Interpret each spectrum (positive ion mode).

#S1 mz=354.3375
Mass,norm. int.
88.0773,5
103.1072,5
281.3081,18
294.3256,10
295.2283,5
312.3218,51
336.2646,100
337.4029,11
Tentative composition C22H44NO2+. A better scan would help confirm this. Much of the strong signal is not assigned to this ion. Elutes at 27.2 min.

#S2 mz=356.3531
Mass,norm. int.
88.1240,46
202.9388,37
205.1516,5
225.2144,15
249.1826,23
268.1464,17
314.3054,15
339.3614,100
Composition C22H46NO2+; not identified further. Much of the strong signal is not assigned to this ion. Elutes at 27.2 min.

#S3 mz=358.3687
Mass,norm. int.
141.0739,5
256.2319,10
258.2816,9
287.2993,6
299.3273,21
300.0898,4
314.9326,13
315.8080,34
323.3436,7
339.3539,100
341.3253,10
Tentative composition C22H48NO2+. Elutes at 27.2 min.

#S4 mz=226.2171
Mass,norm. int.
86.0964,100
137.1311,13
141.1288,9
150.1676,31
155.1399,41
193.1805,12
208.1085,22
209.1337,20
Tentative composition C14H28NO+. Much of the strong signal is not assigned to this ion. Elutes at 27.2 min.

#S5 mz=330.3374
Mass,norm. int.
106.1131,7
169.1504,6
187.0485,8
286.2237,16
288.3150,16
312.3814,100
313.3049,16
Tentative composition C20H44NO2+. Much of the strong signal is not assigned to this ion. Elutes at 27.3 min.

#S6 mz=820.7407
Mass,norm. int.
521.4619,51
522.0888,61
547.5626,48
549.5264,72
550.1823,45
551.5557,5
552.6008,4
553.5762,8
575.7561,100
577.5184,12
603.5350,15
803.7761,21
Composition C51H98NO6+; not identified further. Much of the strong signal is not assigned to this ion. Elutes at 27.3 min.

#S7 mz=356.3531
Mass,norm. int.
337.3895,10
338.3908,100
Composition C22H46NO2+; not identified further. Much of the strong signal is not assigned to this ion. Elutes at 27.3 min.

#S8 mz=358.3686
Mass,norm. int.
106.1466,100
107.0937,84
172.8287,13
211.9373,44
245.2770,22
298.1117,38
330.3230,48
Tentative composition C22H48NO2+. Elutes at 27.3 min.

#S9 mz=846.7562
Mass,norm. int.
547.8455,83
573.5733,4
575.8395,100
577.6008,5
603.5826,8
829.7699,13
Tentative composition C53H100NO6+. A better scan would help confirm this. Much of the strong signal is not assigned to this ion. Elutes at 27.3 min.

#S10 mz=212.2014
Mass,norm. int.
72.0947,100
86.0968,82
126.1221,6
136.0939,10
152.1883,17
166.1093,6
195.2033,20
Tentative composition C13H26NO+. A better scan would help confirm this. Elutes at 27.4 min.

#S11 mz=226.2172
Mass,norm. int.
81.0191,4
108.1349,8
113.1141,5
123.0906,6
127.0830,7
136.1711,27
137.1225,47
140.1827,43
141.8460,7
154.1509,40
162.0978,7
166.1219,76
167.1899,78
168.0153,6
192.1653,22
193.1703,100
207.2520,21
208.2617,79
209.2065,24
Composition C14H28NO+; not identified further. A better scan would help confirm this. Much of the strong signal is not assigned to this ion. Elutes at 27.4 min.

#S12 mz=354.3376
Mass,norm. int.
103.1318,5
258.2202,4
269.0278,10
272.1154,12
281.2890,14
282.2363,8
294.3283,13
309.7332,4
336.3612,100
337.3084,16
Tentative composition C22H44NO2+. Much of the strong signal is not assigned to this ion. Elutes at 27.4 min.

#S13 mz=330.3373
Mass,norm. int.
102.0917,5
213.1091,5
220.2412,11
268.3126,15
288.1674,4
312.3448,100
Tentative composition C20H44NO2+. Much of the strong signal is not assigned to this ion. Elutes at 27.6 min.

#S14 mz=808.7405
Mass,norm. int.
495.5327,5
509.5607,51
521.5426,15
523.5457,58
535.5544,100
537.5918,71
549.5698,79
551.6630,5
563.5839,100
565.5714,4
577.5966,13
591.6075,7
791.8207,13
Tentative composition C50H98NO6+. A better scan would help confirm this. Elutes at 27.6 min.

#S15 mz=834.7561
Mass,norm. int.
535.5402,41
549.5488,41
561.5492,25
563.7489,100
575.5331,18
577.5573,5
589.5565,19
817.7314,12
Composition C52H100NO6+; not identified further. A better scan would help confirm this. Elutes at 27.6 min.

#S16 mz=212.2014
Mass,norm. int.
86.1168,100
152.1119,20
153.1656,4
Tentative composition C13H26NO+. Much of the strong signal is not assigned to this ion. Elutes at 27.6 min.

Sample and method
Organism or sample type: Homo sapiens
MS platform: LTQ Orbitrap Velos
Study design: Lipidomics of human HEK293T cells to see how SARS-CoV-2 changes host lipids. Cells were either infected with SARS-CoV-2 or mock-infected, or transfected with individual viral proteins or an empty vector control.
Sample: time: 48 h; material: cells; treatment: viral protein NSP2 plasmid; strain: HEK293T
Project: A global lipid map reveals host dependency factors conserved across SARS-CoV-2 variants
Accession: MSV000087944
